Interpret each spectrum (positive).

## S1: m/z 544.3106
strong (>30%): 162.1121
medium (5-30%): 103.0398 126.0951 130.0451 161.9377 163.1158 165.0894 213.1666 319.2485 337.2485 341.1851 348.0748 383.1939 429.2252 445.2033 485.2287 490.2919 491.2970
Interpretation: Best ion formula, uncertain: C27H46NO10+. Confidence 0.54. Eluted at 7.5 min.
Assigned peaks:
445.2033 C21H33O10+ (C6H13N lost)
429.2252 C25H33O6+
319.2485 C17H35O5+
162.1121 C7H16NO3+

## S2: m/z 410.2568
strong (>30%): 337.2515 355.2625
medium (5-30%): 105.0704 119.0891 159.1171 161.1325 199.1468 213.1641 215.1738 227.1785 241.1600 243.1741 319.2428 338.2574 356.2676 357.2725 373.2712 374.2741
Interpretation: By mass alone: 161.1325 C12H17+, 159.1171 C12H15+, 105.0704 C8H9+. Eluted at 7.7 min.

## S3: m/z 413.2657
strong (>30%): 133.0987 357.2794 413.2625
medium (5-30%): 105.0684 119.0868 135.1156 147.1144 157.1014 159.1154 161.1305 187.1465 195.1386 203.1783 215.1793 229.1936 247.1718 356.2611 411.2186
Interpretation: Ion C24H38NaO4+, likely [M+Na]+ of C24H38O4; structure open. Eluted at 7.7 min.

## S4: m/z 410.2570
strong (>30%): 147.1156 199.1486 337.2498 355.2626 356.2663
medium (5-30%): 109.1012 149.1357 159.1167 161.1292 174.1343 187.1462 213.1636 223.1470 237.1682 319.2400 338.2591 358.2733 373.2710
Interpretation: By mass alone: 159.1167 C12H15+, 147.1156 C11H15+, 109.1012 C8H13+. Eluted at 7.8 min.

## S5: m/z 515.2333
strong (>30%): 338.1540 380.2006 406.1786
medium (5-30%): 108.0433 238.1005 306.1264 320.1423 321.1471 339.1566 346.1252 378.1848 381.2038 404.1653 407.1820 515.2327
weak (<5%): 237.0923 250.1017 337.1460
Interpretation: Ion C31H32FN2O4+, likely [M+H]+ of C31H31FN2O4; structure open. Confidence 0.83. Eluted at 8.0 min.
Assigned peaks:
515.2327 C31H32FN2O4+ (precursor)
250.1017 C17H13FN+
238.1005 C16H13FN+
237.0923 C13H14FO3+
108.0433 C6H6NO+
Possible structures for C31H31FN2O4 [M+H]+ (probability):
CC(C)c1c(C(=O)Nc2ccc(O)cc2)c(-c2ccccc2)c(-c2ccc(F)cc2)n1CCCCC(=O)O (in silico) 16%
not listed 84%

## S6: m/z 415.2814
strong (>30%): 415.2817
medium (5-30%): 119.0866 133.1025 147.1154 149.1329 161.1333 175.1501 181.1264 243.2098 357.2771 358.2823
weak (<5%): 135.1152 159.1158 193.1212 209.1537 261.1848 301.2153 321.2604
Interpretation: Likely ChenoDeoxyCholic acid, CC(CCC(=O)O)C1CCC2C3C(O)CC4CC(O)CCC4(C)C3CCC12C or a close isomer (C24H40O4, [M+Na]+). Eluted at 8.3 min.

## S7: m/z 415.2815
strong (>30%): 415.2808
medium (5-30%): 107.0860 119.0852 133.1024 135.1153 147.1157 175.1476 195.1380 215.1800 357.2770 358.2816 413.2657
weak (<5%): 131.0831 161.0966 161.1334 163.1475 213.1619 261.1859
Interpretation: [M+Na]+ of C24H40O4; a weak lead is Hyodeoxycholic acid, CC(CCC(=O)O)C1CCC2C3CC(O)C4CC(O)CCC4(C)C3CCC12C or something close to it. Eluted at 8.4 min.

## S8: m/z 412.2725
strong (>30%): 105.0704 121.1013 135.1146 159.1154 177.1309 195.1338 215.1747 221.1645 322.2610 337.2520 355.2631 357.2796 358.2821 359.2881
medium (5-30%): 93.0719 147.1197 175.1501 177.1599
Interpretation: By mass alone: 159.1154 C12H15+, 121.1013 C9H13+, 105.0704 C8H9+. Eluted at 8.4 min.

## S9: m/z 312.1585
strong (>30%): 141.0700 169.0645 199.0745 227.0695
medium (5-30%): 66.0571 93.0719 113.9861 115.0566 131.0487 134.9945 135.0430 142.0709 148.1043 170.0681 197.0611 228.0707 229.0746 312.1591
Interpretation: By mass alone: 141.0700 C11H9+. Candidate ion formulas, none certain: C11H26N3O5S+, score 0.12. Eluted at 8.5 min.

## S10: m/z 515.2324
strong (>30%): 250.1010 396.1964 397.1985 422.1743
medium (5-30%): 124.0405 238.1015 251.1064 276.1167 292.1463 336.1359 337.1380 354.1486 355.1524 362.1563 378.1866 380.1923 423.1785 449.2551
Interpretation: [M+H]+ of C31H31FN2O4; best candidate, uncertain: CC(C)c1c(C(=O)Nc2ccccc2)c(-c2ccccc2)c(-c2ccc(F)cc2)n1CCC(O)CC(=O)O. Confidence 0.68. Eluted at 8.5 min.
Assigned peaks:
378.1866 C24H25FNO2+
336.1359 C24H18NO+
276.1167 C19H15FN+
250.1010 C17H13FN+
238.1015 C16H13FN+
124.0405 C3H7FNO3+
Possible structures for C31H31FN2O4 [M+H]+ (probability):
CC(C)c1c(C(=O)Nc2ccccc2)c(-c2ccccc2)c(-c2ccc(F)cc2)n1CCC(O)CC(=O)O 68%
not listed 32%

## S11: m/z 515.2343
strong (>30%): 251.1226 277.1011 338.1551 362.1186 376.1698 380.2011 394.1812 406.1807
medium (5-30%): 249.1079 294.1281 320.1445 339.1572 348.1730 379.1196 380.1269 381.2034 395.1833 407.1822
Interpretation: Best ion formula, uncertain: C31H32FN2O4+. Confidence 0.59. Eluted at 9.1 min.
Assigned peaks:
362.1186 C22H17FNO3+
338.1551 C21H21FNO2+
320.1445 C21H19FNO+
251.1226 C18H16F+
249.1079 C18H14F+

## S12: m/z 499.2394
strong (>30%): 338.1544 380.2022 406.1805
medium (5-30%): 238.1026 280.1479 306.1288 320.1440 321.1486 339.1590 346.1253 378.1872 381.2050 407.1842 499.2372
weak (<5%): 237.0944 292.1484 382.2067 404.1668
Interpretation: Likely CC(C)c1c(C(=O)Nc2ccccc2)c(-c2ccccc2)c(-c2ccc(F)cc2)n1CCCCC(=O)O (C31H31FN2O3, [M+H]+). Confidence 0.73. Eluted at 9.4 min.
Assigned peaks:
499.2372 C31H32FN2O3+ (precursor)
380.2022 C24H27FNO2+
378.1872 C24H25FNO2+
306.1288 C20H17FNO+
292.1484 C20H19FN+
280.1479 C19H19FN+
238.1026 C16H13FN+
Possible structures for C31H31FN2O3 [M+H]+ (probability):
CC(C)c1c(C(=O)Nc2ccccc2)c(-c2ccccc2)c(-c2ccc(F)cc2)n1CCCCC(=O)O 73%
not listed 27%

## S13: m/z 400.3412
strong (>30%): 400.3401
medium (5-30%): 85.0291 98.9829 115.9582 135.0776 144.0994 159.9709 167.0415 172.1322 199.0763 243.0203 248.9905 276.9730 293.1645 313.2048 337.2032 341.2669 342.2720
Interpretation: Best ion formula, uncertain: C23H46NO4+. Some main peaks are unassigned, so the spectrum may be mixed. Eluted at 9.6 min.

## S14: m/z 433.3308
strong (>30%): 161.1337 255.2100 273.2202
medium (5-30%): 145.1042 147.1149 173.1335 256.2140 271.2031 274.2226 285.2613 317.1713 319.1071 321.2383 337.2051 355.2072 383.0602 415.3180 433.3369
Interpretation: The ion is C27H45O4+. Eluted at 9.8 min.

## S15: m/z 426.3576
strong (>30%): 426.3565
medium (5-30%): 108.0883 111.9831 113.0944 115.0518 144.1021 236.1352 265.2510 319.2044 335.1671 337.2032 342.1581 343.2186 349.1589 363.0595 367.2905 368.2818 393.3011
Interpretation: Best ion formula, uncertain: C25H48NO4+. This scan alone may not settle the call. Some main peaks are unassigned, so the spectrum may be mixed. Eluted at 9.8 min.

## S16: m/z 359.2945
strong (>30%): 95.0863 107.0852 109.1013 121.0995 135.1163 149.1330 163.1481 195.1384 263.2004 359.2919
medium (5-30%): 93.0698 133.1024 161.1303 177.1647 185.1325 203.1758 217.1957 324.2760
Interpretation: [M+H-H2O]+ of C24H40O3; a weak lead is Lithocholic acid, CC(CCC(=O)O)C1CCC2C3CCC4CC(O)CCC4(C)C3CCC12C or something close to it. Likely class: Steroids and steroid derivatives. Confidence 0.52. Eluted at 9.9 min.
Assigned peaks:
359.2919 C24H39O2+ (precursor)
263.2004 C17H27O2+ (C7H12 lost)
195.1384 C12H19O2+
185.1325 C14H17+
163.1481 C12H19+
149.1330 C11H17+
135.1163 C10H15+
109.1013 C8H13+
107.0852 C8H11+
93.0698 C7H9+
Possible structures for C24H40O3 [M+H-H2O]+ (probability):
Lithocholic acid, CC(CCC(=O)O)C1CCC2C3CCC4CC(O)CCC4(C)C3CCC12C 23%
CC(CCC(=O)O)C1CCC2C3CCC4CCCC(O)C4(C)C3CCC12C 4%
CC(CCC1CCC2C3CCC4CC(O)CCC4(C)C3CCC12C)C(=O)O 3%
not listed 70%

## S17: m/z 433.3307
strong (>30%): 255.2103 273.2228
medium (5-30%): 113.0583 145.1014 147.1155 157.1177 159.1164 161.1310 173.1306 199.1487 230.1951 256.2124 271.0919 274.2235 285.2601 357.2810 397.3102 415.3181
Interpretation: The ion is C27H45O4+. This scan alone may not settle the call. Confidence 0.96. Eluted at 9.9 min.
Assigned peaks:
415.3181 C27H43O3+ (H2O lost)
397.3102 C27H41O2+ (2 H2O lost)
255.2103 C19H27+
199.1487 C15H19+
161.1310 C12H17+
159.1164 C12H15+
147.1155 C11H15+
145.1014 C11H13+
Possible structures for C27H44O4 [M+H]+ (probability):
CC1COC(C2(O)OC3CC4C5CCC6CC(O)CCC6(C)C5CCC4(C)C3C2C)C1 14%
CC1COC2(OC3CC4C5CCC6CC(O)CCC6(C)C5CCC4(C)C3C2C)C(O)C1 10%
Barbourgenin, CC1C2C(CC3C4CCC5CC(O)CCC5(C)C4CCC32C)OC12CCC(CO)CO2 10%
CC1COC2(OC3CC4C5CCC6CC(O)CCC6(C)C5CCC4(C)C3C2C)C1CO 5%
not listed 61%

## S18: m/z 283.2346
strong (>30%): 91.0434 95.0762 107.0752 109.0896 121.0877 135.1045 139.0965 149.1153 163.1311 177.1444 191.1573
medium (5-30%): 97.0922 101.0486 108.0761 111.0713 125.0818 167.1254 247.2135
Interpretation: Losses from the precursor: 2 H2O to 247.2135. Eluted at 10.3 min.

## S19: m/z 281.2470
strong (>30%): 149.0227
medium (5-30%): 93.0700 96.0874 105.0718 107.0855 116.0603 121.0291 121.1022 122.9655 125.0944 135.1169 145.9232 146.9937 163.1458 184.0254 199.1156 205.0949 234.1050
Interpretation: Best ion formula, uncertain: C18H33O2+. Some main peaks are unassigned, so the spectrum may be mixed. Eluted at 10.5 min.

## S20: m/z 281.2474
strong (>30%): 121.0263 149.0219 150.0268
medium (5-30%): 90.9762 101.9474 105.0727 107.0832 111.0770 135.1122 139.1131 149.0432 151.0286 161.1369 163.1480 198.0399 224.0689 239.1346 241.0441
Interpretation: Best ion formula, uncertain: C18H33O2+. Some main peaks are unassigned, so the spectrum may be mixed. Eluted at 10.5 min.

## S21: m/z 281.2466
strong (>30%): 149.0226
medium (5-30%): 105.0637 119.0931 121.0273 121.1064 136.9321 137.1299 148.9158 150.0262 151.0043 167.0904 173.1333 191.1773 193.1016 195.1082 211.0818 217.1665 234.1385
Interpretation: Best ion formula, uncertain: C18H33O2+. This scan alone may not settle the call. Some main peaks are unassigned, so the spectrum may be mixed. Eluted at 10.6 min.

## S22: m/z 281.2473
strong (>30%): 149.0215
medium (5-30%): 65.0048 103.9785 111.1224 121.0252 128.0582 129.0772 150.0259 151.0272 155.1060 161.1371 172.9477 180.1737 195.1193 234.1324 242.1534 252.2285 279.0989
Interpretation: Best ion formula, uncertain: C18H33O2+. Some main peaks are unassigned, so the spectrum may be mixed. Eluted at 10.6 min.

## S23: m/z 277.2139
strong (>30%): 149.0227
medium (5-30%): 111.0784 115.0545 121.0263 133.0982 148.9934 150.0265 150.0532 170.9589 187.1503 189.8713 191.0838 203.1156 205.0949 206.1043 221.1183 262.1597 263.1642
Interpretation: Unassigned. Eluted at 10.8 min.

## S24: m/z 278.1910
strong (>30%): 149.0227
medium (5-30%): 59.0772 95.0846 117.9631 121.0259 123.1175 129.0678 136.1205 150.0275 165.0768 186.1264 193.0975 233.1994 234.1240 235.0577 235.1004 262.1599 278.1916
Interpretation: By mass alone: 95.0846 C7H11+. Eluted at 10.9 min.

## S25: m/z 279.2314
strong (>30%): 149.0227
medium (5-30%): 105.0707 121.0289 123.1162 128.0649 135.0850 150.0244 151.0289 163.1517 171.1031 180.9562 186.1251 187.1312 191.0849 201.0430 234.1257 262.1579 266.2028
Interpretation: Best ion formula, uncertain: C18H31O2+. Some main peaks are unassigned, so the spectrum may be mixed. Eluted at 11.1 min.

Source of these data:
Source: Homo sapiens
MS platform: maXis
Preparation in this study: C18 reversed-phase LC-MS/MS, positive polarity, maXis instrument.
Method: C18 LC-MS/MS, positive mode, maXis
Clinical group: inflammatory bowel disease
Material: stool
Title: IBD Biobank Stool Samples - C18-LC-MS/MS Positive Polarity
